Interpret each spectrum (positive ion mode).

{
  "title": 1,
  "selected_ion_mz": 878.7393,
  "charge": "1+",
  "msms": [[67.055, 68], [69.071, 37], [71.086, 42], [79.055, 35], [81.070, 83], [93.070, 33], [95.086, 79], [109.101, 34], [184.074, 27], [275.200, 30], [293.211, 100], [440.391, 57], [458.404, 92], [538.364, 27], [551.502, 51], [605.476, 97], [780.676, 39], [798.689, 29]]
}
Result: Small ions: 109.101 C8H13+, 95.086 C7H11+, 93.070 C7H9+, 81.070 C6H9+, 79.055 C6H7+, 71.086 C5H11+, 69.071 C5H9+, 67.055 C5H7+. Observed at 4.1 min.

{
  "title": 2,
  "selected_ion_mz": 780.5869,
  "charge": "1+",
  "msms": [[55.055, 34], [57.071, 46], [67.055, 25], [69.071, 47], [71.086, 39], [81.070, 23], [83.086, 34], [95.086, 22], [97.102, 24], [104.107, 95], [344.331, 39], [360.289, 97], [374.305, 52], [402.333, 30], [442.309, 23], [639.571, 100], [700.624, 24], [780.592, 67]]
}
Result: Ion formula probably C45H83NO7P+. This scan alone may not settle the call. Estimated probability 0.59. Observed at 4.2 min.
Peak assignments: 55.055 C4H7+; 57.071 C4H9+; 67.055 C5H7+; 69.071 C5H9+; 71.086 C5H11+; 81.070 C6H9+; 83.086 C6H11+; 95.086 C7H11+; 97.102 C7H13+; 104.107 C5H14NO+; 442.309 C24H45NO4P+; 639.571 C43H75O3+; 700.624 C45H82NO4+ (HPO3 lost); 780.592 C45H83NO7P+ precursor

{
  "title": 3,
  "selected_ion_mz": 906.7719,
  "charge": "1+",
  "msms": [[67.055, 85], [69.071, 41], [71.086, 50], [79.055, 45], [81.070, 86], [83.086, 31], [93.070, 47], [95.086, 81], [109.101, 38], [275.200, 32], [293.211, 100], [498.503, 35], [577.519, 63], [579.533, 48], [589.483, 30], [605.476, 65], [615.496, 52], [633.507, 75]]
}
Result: Small ions: 109.101 C8H13+, 95.086 C7H11+, 93.070 C7H9+, 83.086 C6H11+, 81.070 C6H9+, 79.055 C6H7+, 71.086 C5H11+, 69.071 C5H9+, 67.055 C5H7+. Observed at 4.2 min.

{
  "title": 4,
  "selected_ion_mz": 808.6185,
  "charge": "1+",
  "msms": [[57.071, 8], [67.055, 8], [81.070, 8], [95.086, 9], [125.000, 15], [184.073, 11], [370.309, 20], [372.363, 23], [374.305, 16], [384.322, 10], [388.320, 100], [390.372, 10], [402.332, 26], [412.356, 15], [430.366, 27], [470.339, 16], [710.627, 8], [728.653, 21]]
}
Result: Small ions: 95.086 C7H11+, 81.070 C6H9+, 67.055 C5H7+, 57.071 C4H9+. Observed at 4.2 min.

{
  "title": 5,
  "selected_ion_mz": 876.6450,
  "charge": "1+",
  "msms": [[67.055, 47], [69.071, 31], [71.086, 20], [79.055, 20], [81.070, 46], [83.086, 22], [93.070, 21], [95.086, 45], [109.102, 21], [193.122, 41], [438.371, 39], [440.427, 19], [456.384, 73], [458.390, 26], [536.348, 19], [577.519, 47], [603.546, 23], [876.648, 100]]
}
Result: Ion formula probably C51H91NO8P+. Estimated probability 0.56. Observed at 4.1 min.
Peak assignments: 67.055 C5H7+; 69.071 C5H9+; 71.086 C5H11+; 79.055 C6H7+; 81.070 C6H9+; 83.086 C6H11+; 93.070 C7H9+; 95.086 C7H11+; 109.102 C8H13+; 193.122 C12H17O2+; 438.371 C23H53NO4P+; 440.427 C31H54N+; 456.384 C30H50NO2+; 577.519 C37H69O4+; 876.648 C51H91NO8P+ precursor

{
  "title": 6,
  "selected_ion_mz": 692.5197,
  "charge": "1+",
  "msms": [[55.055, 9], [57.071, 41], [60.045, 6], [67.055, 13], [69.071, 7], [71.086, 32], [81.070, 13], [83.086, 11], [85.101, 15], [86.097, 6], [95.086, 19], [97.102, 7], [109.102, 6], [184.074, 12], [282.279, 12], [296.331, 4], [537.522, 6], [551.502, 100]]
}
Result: The ion is C37H75NO8P+. Class: Glycerophospholipids. Estimated probability 1.00. Observed at 4.4 min.
Peak assignments: 55.055 C4H7+; 57.071 C4H9+; 60.045 C2H6NO+; 67.055 C5H7+; 69.071 C5H9+; 71.086 C5H11+; 81.070 C6H9+; 83.086 C6H11+; 85.101 C6H13+; 86.097 C5H12N+; 95.086 C7H11+; 97.102 C7H13+; 109.102 C8H13+; 184.074 C5H15NO4P+

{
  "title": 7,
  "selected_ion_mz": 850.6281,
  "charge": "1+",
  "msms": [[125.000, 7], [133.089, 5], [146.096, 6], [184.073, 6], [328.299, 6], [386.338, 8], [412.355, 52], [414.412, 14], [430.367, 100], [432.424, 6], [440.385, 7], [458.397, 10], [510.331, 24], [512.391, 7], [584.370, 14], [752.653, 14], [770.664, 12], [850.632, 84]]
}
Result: Precursor loses HPO3 to 770.664, H3PO4 to 752.653. Small ions: 146.096 C10H12N+. Observed at 4.1 min.

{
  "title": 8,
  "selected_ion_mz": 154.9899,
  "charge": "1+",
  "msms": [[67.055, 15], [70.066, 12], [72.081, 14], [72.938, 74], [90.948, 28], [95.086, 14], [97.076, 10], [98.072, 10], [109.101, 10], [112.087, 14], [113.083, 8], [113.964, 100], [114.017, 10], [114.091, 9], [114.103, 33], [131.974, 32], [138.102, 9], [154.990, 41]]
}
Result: Probably not a sample metabolite as such: iron adduct ion, FeC4H7N2O+. Estimated probability 0.95. Observed at 4.2 min.

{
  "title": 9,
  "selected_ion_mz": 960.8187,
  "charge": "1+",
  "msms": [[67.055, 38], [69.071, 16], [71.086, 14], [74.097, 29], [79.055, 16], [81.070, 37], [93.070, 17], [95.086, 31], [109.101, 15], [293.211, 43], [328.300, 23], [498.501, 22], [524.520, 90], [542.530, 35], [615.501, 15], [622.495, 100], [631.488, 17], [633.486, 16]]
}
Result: Small ions: 109.101 C8H13+, 95.086 C7H11+, 93.070 C7H9+, 81.070 C6H9+, 79.055 C6H7+, 74.097 C4H12N+, 71.086 C5H11+, 69.071 C5H9+, 67.055 C5H7+. Observed at 4.1 min.

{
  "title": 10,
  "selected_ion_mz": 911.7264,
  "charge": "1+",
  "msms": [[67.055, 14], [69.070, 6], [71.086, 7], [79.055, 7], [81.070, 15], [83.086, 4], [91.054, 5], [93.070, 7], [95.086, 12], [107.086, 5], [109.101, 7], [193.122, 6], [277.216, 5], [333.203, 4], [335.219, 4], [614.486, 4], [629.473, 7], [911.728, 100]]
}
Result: Small ions: 109.101 C8H13+, 107.086 C8H11+, 95.086 C7H11+, 93.070 C7H9+, 91.054 C7H7+, 83.086 C6H11+, 81.070 C6H9+, 79.055 C6H7+, 71.086 C5H11+, 69.070 C5H9+, 67.055 C5H7+. Observed at 4.1 min.

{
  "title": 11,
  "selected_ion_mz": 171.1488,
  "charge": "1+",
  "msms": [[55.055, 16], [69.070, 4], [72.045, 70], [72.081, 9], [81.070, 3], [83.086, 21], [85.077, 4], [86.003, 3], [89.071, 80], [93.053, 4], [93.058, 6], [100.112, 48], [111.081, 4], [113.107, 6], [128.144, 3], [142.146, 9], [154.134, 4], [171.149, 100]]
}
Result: C9H19N2O+; most likely C9H18N2O as [M+H]+. No structure assigned. Estimated probability 0.76. Observed at 4.2 min.
Peak assignments: 55.055 C4H7+; 69.070 C5H9+; 72.045 C3H6NO+ (C6H13N lost); 72.081 C4H10N+ (C5H9NO lost); 83.086 C6H11+ (C3H8N2O lost); 85.077 C4H9N2+ (C5H10O lost); 89.071 C3H9N2O+ (C6H10 lost); 100.112 C6H14N+ (C3H5NO lost); 111.081 C7H11O+ (C2H8N2 lost); 113.107 C6H13N2+ (C3H6O lost); 128.144 C8H18N+ (HNCO lost); 171.149 C9H19N2O+ precursor

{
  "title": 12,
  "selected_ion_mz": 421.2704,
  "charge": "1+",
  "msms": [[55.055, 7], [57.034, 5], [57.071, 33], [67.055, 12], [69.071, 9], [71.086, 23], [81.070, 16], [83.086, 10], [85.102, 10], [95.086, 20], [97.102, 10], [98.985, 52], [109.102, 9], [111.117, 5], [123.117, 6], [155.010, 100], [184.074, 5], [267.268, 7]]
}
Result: Ion formula probably C21H42O6P+. Estimated probability 0.74. Observed at 4.2 min.
Structure candidates for C21H41O6P [M+H]+, most likely first: 0.41 CPA(18:0/0:0), CCCCCCCCCCCCCCCCCC(=O)OCC1COP(=O)(O)O1; 0.59 other
Peak assignments: 55.055 C4H7+; 57.034 C3H5O+; 57.071 C4H9+; 67.055 C5H7+; 69.071 C5H9+; 71.086 C5H11+; 81.070 C6H9+; 83.086 C6H11+; 85.102 C6H13+; 95.086 C7H11+; 97.102 C7H13+; 98.985 H4O4P+; 109.102 C8H13+; 111.117 C8H15+; 123.117 C9H15+; 155.010 C3H8O5P+; 267.268 C18H35O+

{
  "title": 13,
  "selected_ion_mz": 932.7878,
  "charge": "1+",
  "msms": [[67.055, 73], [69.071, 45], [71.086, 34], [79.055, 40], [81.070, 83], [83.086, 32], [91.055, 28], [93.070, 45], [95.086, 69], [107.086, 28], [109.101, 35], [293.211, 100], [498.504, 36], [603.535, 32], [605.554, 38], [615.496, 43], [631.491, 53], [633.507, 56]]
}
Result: Ion formula probably C57H106NO8+. Estimated probability 0.50. Observed at 4.2 min.
Peak assignments: 67.055 C5H7+; 69.071 C5H9+; 71.086 C5H11+; 79.055 C6H7+; 81.070 C6H9+; 83.086 C6H11+; 91.055 C7H7+; 93.070 C7H9+; 95.086 C7H11+; 107.086 C8H11+; 109.101 C8H13+; 293.211 C18H29O3+; 498.504 C35H64N+; 603.535 C39H71O4+; 605.554 C39H73O4+

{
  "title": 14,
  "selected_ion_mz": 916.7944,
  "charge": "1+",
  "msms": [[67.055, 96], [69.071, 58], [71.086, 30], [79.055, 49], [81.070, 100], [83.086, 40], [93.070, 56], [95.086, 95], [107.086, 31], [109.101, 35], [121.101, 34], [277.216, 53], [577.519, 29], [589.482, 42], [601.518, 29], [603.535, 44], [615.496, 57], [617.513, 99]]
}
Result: Ion formula probably C57H106NO7+. Observed at 4.3 min.
Peak assignments: 67.055 C5H7+; 69.071 C5H9+; 71.086 C5H11+; 79.055 C6H7+; 81.070 C6H9+; 83.086 C6H11+; 93.070 C7H9+; 95.086 C7H11+; 107.086 C8H11+; 109.101 C8H13+; 121.101 C9H13+; 277.216 C18H29O2+; 577.519 C37H69O4+; 589.482 C37H65O5+; 601.518 C39H69O4+; 603.535 C39H71O4+

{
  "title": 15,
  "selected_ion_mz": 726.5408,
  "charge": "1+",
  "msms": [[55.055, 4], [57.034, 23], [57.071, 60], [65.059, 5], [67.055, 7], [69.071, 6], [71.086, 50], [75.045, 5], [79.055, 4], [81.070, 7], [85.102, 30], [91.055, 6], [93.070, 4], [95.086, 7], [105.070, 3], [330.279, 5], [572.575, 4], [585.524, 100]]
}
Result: Likely the lipid PE O-34:1 (C39H78NO7P, [M+Na]+). Another ion of the same compound would help confirm this. Estimated probability 0.81. Observed at 4.4 min.
Peak assignments: 57.034 C3H5O+; 57.071 C4H9+; 67.055 C5H7+; 69.071 C5H9+; 71.086 C5H11+; 75.045 C3H7O2+; 79.055 C6H7+; 81.070 C6H9+; 85.102 C6H13+; 91.055 C7H7+; 95.086 C7H11+; 585.524 C37H70NaO3+

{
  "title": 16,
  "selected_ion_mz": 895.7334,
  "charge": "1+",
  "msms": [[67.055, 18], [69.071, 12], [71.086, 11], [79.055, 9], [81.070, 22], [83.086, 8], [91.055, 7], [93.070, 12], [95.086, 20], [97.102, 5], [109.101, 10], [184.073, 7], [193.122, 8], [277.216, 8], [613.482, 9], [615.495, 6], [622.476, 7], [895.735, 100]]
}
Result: Small ions: 109.101 C8H13+, 97.102 C7H13+, 95.086 C7H11+, 93.070 C7H9+, 91.055 C7H7+, 83.086 C6H11+, 81.070 C6H9+, 79.055 C6H7+, 71.086 C5H11+, 69.071 C5H9+, 67.055 C5H7+. Observed at 4.1 min.

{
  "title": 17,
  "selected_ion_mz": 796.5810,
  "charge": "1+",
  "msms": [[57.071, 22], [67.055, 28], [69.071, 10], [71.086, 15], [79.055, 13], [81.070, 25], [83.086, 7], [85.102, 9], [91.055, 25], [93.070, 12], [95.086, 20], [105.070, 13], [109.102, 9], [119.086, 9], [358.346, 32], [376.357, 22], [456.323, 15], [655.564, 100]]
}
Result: The ion is C45H83NO8P+. Class: Glycerophospholipids. Estimated probability 1.00. Observed at 4.3 min.
Peak assignments: 57.071 C4H9+; 67.055 C5H7+; 69.071 C5H9+; 71.086 C5H11+; 79.055 C6H7+; 81.070 C6H9+; 83.086 C6H11+; 85.102 C6H13+; 91.055 C7H7+; 93.070 C7H9+; 95.086 C7H11+; 105.070 C8H9+; 109.102 C8H13+; 119.086 C9H11+; 376.357 C25H46NO+

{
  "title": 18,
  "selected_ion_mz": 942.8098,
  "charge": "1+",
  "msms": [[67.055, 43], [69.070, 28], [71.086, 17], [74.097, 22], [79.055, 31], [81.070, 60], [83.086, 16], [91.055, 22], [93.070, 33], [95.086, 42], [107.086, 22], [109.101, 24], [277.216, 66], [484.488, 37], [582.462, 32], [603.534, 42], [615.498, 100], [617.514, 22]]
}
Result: Small ions: 109.101 C8H13+, 107.086 C8H11+, 95.086 C7H11+, 93.070 C7H9+, 91.055 C7H7+, 83.086 C6H11+, 81.070 C6H9+, 79.055 C6H7+, 74.097 C4H12N+, 71.086 C5H11+, 69.070 C5H9+, 67.055 C5H7+. Observed at 4.2 min.

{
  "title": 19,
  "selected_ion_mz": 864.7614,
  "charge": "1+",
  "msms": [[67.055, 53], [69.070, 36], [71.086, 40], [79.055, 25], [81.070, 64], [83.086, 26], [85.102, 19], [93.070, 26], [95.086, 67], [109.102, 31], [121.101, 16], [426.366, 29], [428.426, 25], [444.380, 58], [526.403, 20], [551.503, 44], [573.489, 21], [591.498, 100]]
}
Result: Ion formula probably C53H102NO7+. Estimated probability 0.73. Observed at 4.1 min.
Peak assignments: 67.055 C5H7+; 69.070 C5H9+; 71.086 C5H11+; 79.055 C6H7+; 81.070 C6H9+; 83.086 C6H11+; 85.102 C6H13+; 93.070 C7H9+; 95.086 C7H11+; 109.102 C8H13+; 121.101 C9H13+; 428.426 C30H54N+; 551.503 C35H67O4+; 591.498 C37H67O5+

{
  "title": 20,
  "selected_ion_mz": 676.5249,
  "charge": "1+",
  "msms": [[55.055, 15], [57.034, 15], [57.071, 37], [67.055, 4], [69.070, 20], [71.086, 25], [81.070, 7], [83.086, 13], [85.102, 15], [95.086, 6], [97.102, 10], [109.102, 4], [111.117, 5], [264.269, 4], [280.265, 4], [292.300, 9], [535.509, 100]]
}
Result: Ion formula probably C37H75NO7P+. Class: Glycerophospholipids. Estimated probability 0.80. Observed at 4.2 min.
Peak assignments: 55.055 C4H7+; 57.034 C3H5O+; 57.071 C4H9+; 69.070 C5H9+; 71.086 C5H11+; 81.070 C6H9+; 83.086 C6H11+; 85.102 C6H13+; 95.086 C7H11+; 97.102 C7H13+; 111.117 C8H15+; 264.269 C18H34N+; 292.300 C20H38N+; 535.509 C35H67O3+

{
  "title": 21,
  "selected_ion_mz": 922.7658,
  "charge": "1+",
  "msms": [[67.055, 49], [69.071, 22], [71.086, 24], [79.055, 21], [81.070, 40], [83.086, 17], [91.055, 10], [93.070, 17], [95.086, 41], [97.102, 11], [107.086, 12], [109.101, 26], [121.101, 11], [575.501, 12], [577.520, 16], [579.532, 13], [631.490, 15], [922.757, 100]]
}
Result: Small ions: 121.101 C9H13+, 109.101 C8H13+, 107.086 C8H11+, 97.102 C7H13+, 95.086 C7H11+, 93.070 C7H9+, 91.055 C7H7+, 83.086 C6H11+, 81.070 C6H9+, 79.055 C6H7+, 71.086 C5H11+, 69.071 C5H9+, 67.055 C5H7+. Observed at 4.1 min.

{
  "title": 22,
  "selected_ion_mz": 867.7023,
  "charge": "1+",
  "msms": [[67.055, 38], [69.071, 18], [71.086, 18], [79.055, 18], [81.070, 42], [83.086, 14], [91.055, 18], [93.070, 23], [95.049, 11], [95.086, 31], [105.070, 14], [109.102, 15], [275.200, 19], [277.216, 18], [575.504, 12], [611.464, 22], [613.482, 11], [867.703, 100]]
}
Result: Ion formula probably C53H96NaO7+. Observed at 4.3 min.
Peak assignments: 67.055 C5H7+; 69.071 C5H9+; 71.086 C5H11+; 79.055 C6H7+; 81.070 C6H9+; 83.086 C6H11+; 91.055 C7H7+; 93.070 C7H9+; 95.049 C6H7O+; 95.086 C7H11+; 105.070 C8H9+; 109.102 C8H13+; 277.216 C16H30NaO2+; 611.464 C37H64NaO5+; 867.703 C53H96NaO7+ precursor

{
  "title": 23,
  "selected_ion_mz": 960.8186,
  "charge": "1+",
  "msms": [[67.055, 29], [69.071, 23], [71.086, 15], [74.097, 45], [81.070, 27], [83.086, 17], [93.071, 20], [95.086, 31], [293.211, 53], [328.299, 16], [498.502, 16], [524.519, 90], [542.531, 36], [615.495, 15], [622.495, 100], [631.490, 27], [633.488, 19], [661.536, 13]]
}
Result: Small ions: 95.086 C7H11+, 93.071 C7H9+, 83.086 C6H11+, 81.070 C6H9+, 74.097 C4H12N+, 71.086 C5H11+, 69.071 C5H9+, 67.055 C5H7+. Observed at 4.3 min.

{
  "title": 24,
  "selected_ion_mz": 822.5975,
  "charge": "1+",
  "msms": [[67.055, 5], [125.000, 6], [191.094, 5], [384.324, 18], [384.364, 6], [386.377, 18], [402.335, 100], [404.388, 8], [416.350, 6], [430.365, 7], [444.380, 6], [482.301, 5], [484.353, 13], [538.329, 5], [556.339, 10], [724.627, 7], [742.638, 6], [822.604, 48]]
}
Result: The ion is C47H85NO8P+. Class: Glycerophospholipids. This scan alone may not settle the call. Estimated probability 0.93. Observed at 4.1 min.
Peak assignments: 67.055 C5H7+; 125.000 C2H6O4P+; 384.364 C27H46N+; 538.329 C29H49NO6P+; 724.627 C47H82NO4+ (H3PO4 lost); 742.638 C47H84NO5+ (HPO3 lost); 822.604 C47H85NO8P+ precursor

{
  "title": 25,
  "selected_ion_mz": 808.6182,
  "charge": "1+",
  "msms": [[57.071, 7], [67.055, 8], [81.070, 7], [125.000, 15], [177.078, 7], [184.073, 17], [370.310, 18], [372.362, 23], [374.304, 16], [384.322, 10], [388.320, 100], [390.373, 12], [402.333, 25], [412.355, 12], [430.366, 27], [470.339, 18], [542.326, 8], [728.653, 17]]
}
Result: Small ions: 81.070 C6H9+, 67.055 C5H7+, 57.071 C4H9+. Observed at 4.0 min.

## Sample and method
Mass spectrometer: Q Exactive Plus
Sample: method: C8 column, positive mode, Q Exactive Plus; run type: blank
Data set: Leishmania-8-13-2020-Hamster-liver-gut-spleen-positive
